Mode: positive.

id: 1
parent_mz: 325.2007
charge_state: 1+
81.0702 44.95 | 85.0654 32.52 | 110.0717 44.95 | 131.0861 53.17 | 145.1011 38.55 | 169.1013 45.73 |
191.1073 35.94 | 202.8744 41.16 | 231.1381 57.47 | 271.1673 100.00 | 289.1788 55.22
Best ion formula, uncertain: C18H29O5+. This ion alone may not settle the call. Retention time: 443 s. CE 32.

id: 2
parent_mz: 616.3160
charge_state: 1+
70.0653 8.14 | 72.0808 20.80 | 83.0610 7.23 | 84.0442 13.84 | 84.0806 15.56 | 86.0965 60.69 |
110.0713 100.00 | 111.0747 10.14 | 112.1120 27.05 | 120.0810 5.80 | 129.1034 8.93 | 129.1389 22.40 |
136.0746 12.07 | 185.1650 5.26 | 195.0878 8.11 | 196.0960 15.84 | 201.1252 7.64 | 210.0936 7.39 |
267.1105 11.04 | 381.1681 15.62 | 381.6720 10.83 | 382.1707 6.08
Formula candidates: C31H46N5O6S+ (85% of fragment height). Fragments with one fitting formula: 129.1389 C7H17N2+, 112.1120 C7H14N+, 110.0713 C5H8N3+, 86.0965 C5H12N+, 72.0808 C4H10N+. Often a marker: 110.0713 (histidine immonium), 86.0965 (leucine or isoleucine immonium); isomers are possible. Retention time: 444 s. CE 32.

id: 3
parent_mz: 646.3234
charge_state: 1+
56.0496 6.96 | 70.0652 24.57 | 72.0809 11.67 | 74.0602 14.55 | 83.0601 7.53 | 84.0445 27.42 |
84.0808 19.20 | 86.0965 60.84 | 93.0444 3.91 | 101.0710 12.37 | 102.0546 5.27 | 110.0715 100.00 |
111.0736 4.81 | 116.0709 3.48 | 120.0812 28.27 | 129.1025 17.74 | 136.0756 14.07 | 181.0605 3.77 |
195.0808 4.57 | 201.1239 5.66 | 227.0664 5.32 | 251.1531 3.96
Formula candidates: C35H44N5O7+ (95% of fragment height). Fragments with one fitting formula: 120.0812 C8H10N+, 110.0715 C5H8N3+, 86.0965 C5H12N+, 84.0445 C4H6NO+, 70.0652 C4H8N+. Often a marker: 120.0812 (phenylalanine immonium), 110.0715 (histidine immonium), 86.0965 (leucine or isoleucine immonium); isomers are possible. The spectrum may be mixed. Retention time: 438 s. CE 32.

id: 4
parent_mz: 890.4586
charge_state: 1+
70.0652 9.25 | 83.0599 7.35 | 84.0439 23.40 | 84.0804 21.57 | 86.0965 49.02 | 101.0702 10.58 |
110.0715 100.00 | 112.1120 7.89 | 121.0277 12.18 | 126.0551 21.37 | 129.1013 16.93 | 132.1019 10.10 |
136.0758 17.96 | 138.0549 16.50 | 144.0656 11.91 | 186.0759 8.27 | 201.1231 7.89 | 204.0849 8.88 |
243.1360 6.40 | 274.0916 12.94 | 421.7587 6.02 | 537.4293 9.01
Fragments with one fitting formula: 126.0551 C6H8NO2+, 110.0715 C5H8N3+, 86.0965 C5H12N+, 84.0804 C5H10N+, 84.0439 C4H6NO+. Often a marker: 110.0715 (histidine immonium), 86.0965 (leucine or isoleucine immonium), 84.0804 (lysine or pipecolate immonium); isomers are possible. Retention time: 440 s. CE 32.

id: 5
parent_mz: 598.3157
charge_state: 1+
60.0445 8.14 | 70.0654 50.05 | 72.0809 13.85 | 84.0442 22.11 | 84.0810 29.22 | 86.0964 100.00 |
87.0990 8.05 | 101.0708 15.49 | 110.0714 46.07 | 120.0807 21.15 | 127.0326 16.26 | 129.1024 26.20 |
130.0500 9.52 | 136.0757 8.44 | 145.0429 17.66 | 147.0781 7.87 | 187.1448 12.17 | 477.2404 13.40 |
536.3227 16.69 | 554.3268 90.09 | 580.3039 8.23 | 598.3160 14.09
Formula candidates: C29H48N3O8S+ (97% of fragment height). Losses from the precursor: CO2 to 554.3268. Fragments with one fitting formula: 129.1024 C6H13N2O+, 110.0714 C5H8N3+, 86.0964 C5H12N+, 84.0810 C5H10N+, 70.0654 C4H8N+. Often a marker: 110.0714 (histidine immonium), 86.0964 (leucine or isoleucine immonium), 84.0810 (lysine or pipecolate immonium); isomers are possible. The spectrum may be mixed. Retention time: 446 s. CE 32.

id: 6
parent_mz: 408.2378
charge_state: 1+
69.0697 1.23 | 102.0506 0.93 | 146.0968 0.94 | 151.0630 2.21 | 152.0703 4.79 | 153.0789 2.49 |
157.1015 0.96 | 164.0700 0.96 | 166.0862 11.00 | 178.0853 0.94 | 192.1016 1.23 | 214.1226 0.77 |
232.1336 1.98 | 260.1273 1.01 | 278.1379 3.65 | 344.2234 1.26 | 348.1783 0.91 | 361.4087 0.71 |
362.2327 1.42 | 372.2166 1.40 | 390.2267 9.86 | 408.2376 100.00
Assigned ions: 390.2267 C22H32NO5+, 232.1336 C14H18NO2+, 166.0862 C9H12NO2+, 152.0703 C8H10NO2+. C22H34NO6+; most likely C22H33NO6 as [M+H]+. No structure assigned. Retention time: 443 s. CE 32.

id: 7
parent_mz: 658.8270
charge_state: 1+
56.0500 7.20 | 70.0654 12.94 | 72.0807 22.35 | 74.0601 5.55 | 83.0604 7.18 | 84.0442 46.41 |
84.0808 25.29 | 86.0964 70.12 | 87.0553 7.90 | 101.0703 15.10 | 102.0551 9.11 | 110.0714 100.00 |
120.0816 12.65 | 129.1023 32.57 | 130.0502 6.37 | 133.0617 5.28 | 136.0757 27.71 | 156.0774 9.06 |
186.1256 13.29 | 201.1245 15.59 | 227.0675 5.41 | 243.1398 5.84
Fragments with one fitting formula: 136.0757 C8H10NO+, 129.1023 C6H13N2O+, 110.0714 C5H8N3+, 86.0964 C5H12N+, 84.0442 C4H6NO+. Often a marker: 136.0757 (tyrosine immonium), 110.0714 (histidine immonium), 86.0964 (leucine or isoleucine immonium); isomers are possible. The spectrum may be mixed. Retention time: 441 s. CE 32.

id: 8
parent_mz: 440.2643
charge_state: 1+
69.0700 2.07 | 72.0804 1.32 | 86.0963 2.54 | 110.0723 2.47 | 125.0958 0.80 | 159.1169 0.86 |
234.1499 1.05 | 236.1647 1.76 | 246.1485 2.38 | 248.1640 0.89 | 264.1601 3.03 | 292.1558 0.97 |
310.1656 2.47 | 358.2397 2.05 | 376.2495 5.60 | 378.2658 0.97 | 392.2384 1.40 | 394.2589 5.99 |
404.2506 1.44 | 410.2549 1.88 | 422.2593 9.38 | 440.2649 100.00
Ion formula C23H38NO7+; adduct and structure open. Retention time: 439 s. CE 32.

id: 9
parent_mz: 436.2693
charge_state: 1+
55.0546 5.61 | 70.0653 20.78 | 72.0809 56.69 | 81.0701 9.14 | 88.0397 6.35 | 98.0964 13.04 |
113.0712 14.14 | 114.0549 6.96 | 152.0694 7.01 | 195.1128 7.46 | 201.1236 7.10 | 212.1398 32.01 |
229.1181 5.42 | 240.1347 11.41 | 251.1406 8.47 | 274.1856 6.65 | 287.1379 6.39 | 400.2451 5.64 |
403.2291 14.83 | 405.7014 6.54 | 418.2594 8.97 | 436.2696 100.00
Ion formula C24H38NO6+; adduct and structure open. A better scan would help confirm this. The spectrum may be mixed. Retention time: 439 s. CE 32.

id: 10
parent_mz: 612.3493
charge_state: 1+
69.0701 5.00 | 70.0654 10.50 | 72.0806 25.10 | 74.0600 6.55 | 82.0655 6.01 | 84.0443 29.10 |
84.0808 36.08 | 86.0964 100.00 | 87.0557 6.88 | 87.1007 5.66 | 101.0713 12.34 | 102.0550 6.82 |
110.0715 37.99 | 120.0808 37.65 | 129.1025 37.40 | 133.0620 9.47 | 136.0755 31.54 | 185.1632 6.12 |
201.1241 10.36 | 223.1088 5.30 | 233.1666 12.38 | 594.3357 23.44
Fragments with one fitting formula: 129.1025 C6H13N2O+, 120.0808 C8H10N+, 110.0715 C5H8N3+, 86.0964 C5H12N+, 84.0808 C5H10N+. Often a marker: 120.0808 (phenylalanine immonium), 110.0715 (histidine immonium), 86.0964 (leucine or isoleucine immonium); isomers are possible. The spectrum may be mixed. Retention time: 441 s. CE 32.

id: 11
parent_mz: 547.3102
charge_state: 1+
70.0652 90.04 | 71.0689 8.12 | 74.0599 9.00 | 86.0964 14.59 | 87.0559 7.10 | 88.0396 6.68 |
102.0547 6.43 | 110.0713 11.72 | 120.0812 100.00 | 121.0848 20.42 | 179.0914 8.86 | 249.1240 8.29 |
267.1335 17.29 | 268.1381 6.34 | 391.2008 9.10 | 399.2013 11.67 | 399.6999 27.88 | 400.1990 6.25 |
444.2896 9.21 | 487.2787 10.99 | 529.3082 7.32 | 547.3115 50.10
C26H44N4NaO7+; most likely C26H44N4O7 as [M+Na]+. No structure assigned. This ion alone may not settle the call. The spectrum may be mixed. Retention time: 447 s. CE 32.

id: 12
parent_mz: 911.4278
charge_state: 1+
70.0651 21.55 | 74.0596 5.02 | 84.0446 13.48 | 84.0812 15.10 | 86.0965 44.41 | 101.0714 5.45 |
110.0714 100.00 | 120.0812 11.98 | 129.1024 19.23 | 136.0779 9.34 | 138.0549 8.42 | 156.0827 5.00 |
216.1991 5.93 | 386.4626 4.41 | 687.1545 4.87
Fragments with one fitting formula: 129.1024 C6H13N2O+, 110.0714 C5H8N3+, 86.0965 C5H12N+, 84.0812 C5H10N+, 70.0651 C4H8N+. Often a marker: 110.0714 (histidine immonium), 86.0965 (leucine or isoleucine immonium), 84.0812 (lysine or pipecolate immonium); isomers are possible. Retention time: 445 s. CE 32.

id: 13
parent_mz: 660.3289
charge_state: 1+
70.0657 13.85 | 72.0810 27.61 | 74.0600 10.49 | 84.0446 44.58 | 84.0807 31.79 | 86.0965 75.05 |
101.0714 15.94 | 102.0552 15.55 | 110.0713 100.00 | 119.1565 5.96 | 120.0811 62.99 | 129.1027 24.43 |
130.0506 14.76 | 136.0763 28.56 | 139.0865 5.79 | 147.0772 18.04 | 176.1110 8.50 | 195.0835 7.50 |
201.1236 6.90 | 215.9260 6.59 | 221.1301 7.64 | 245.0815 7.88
Fragments with one fitting formula: 120.0811 C8H10N+, 110.0713 C5H8N3+, 86.0965 C5H12N+, 84.0807 C5H10N+, 84.0446 C4H6NO+. Often a marker: 120.0811 (phenylalanine immonium), 110.0713 (histidine immonium), 86.0965 (leucine or isoleucine immonium); isomers are possible. The spectrum may be mixed. Retention time: 447 s. CE 32.

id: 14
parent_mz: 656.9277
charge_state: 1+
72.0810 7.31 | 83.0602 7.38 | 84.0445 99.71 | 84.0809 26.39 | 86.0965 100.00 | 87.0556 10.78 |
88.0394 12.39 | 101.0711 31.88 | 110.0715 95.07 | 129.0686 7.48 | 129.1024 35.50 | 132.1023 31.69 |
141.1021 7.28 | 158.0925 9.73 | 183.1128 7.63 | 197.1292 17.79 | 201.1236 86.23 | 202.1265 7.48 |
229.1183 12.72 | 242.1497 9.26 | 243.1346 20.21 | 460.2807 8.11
Fragments with one fitting formula: 129.1024 C6H13N2O+, 110.0715 C5H8N3+, 101.0711 C4H9N2O+, 86.0965 C5H12N+, 84.0445 C4H6NO+. Often a marker: 110.0715 (histidine immonium), 86.0965 (leucine or isoleucine immonium), 84.0445 (glutamate or glutamine fragment); isomers are possible. The spectrum may be mixed. Retention time: 440 s. CE 32.

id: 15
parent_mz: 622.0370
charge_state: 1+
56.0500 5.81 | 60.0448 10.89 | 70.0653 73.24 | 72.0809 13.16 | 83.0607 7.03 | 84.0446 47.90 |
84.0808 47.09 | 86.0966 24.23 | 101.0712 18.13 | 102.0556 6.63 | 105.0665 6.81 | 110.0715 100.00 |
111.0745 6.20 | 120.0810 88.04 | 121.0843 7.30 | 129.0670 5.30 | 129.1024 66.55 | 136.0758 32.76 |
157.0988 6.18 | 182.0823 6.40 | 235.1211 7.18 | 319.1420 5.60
Fragments with one fitting formula: 129.1024 C6H13N2O+, 120.0810 C8H10N+, 110.0715 C5H8N3+, 84.0446 C4H6NO+, 70.0653 C4H8N+. Often a marker: 120.0810 (phenylalanine immonium), 110.0715 (histidine immonium), 84.0446 (glutamate or glutamine fragment); isomers are possible. The spectrum may be mixed. Retention time: 437 s. CE 32.

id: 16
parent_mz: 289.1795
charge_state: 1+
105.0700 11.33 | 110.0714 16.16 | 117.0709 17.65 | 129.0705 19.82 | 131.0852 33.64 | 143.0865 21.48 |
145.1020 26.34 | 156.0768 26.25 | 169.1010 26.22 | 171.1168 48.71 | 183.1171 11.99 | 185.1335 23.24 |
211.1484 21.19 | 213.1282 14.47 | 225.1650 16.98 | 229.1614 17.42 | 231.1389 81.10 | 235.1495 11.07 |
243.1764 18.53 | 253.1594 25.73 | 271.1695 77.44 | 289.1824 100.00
Formula candidates: C18H25O3+ (60% of fragment height). Losses from the precursor: H2O to 271.1695, 2 H2O to 253.1594. Fragments with one fitting formula: 171.1168 C13H15+, 169.1010 C13H13+, 131.0852 C10H11+, 129.0705 C10H9+. Retention time: 442 s. CE 32.

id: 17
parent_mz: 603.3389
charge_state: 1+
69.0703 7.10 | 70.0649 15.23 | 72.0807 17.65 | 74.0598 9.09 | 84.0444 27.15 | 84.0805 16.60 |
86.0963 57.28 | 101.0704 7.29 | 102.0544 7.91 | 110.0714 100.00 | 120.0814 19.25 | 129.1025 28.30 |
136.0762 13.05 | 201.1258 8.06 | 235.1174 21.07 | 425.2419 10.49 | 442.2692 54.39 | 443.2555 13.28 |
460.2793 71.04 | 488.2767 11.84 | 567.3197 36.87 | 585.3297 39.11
Formula candidates: C31H47N4O8+ (97% of fragment height). Losses from the precursor: H2O to 585.3297, 2 H2O to 567.3197. Fragments with one fitting formula: 129.1025 C6H13N2O+, 120.0814 C8H10N+, 110.0714 C5H8N3+, 86.0963 C5H12N+, 84.0444 C4H6NO+. Often a marker: 120.0814 (phenylalanine immonium), 110.0714 (histidine immonium), 86.0963 (leucine or isoleucine immonium); isomers are possible. Retention time: 444 s. CE 32.

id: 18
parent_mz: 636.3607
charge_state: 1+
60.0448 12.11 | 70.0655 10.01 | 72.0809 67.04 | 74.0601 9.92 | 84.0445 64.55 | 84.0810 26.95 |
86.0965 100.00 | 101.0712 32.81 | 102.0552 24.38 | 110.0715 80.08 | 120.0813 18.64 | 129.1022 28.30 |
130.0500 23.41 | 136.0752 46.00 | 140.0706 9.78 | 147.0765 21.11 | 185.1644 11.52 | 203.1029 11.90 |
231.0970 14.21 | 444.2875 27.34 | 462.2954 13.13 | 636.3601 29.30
Formula candidates: C31H50N5O9+ (100% of fragment height). Fragments with one fitting formula: 110.0715 C5H8N3+, 101.0712 C4H9N2O+, 86.0965 C5H12N+, 84.0445 C4H6NO+, 72.0809 C4H10N+. Often a marker: 110.0715 (histidine immonium), 86.0965 (leucine or isoleucine immonium), 84.0445 (glutamate or glutamine fragment); isomers are possible. The spectrum may be mixed. Retention time: 447 s. CE 32.

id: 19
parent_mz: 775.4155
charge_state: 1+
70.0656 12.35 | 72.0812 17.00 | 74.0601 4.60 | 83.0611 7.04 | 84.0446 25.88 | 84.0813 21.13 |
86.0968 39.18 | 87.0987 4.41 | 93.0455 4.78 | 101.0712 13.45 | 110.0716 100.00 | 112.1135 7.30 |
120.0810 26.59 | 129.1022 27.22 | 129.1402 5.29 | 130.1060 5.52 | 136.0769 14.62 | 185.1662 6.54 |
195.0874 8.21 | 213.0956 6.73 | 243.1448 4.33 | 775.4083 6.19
Fragments with one fitting formula: 129.1022 C6H13N2O+, 120.0810 C8H10N+, 110.0716 C5H8N3+, 86.0968 C5H12N+, 84.0446 C4H6NO+. Often a marker: 120.0810 (phenylalanine immonium), 110.0716 (histidine immonium), 86.0968 (leucine or isoleucine immonium); isomers are possible. Retention time: 438 s. CE 32.

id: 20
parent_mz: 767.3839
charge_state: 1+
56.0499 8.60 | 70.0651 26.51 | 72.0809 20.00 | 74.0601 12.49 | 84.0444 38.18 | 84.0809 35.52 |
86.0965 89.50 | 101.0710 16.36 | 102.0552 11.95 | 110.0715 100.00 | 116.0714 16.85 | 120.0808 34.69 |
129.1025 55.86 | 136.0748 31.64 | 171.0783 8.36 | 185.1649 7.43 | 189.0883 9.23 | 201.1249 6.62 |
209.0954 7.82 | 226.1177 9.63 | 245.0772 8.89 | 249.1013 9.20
Fragments with one fitting formula: 129.1025 C6H13N2O+, 110.0715 C5H8N3+, 86.0965 C5H12N+, 84.0809 C5H10N+, 84.0444 C4H6NO+. Often a marker: 110.0715 (histidine immonium), 86.0965 (leucine or isoleucine immonium), 84.0809 (lysine or pipecolate immonium); isomers are possible. The spectrum may be mixed. Retention time: 446 s. CE 32.

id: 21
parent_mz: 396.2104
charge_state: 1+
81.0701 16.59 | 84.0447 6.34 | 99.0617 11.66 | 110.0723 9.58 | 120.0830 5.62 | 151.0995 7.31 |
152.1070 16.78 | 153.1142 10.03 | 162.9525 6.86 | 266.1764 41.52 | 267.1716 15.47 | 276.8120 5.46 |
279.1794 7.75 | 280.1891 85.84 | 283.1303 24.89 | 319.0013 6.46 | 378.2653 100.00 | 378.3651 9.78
C17H31N3NaO6+; most likely C17H31N3O6 as [M+Na]+. No structure assigned. A better scan would help confirm this. The spectrum may be mixed. Retention time: 440 s. CE 32.

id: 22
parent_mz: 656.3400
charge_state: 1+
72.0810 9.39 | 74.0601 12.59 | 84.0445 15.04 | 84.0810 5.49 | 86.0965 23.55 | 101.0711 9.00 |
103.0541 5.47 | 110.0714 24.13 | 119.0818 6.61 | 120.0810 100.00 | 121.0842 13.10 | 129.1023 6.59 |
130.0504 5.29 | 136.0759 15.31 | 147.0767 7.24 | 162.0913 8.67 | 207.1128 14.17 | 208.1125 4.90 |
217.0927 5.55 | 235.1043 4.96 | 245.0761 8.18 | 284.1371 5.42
Fragments with one fitting formula: 136.0759 C8H10NO+, 120.0810 C8H10N+, 110.0714 C5H8N3+, 86.0965 C5H12N+, 84.0445 C4H6NO+. Often a marker: 136.0759 (tyrosine immonium), 120.0810 (phenylalanine immonium), 110.0714 (histidine immonium); isomers are possible. The spectrum may be mixed. Retention time: 447 s. CE 32.

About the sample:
Instrument: Thermo Q Exactive HF-X Orbitrap
This injection: run type: pooled QC; material: Seminal plasma; chromatography: Reversed phase; Acquity UPLC HSS T3 C18 (100 x 2.1mm, 1.8um)
Title: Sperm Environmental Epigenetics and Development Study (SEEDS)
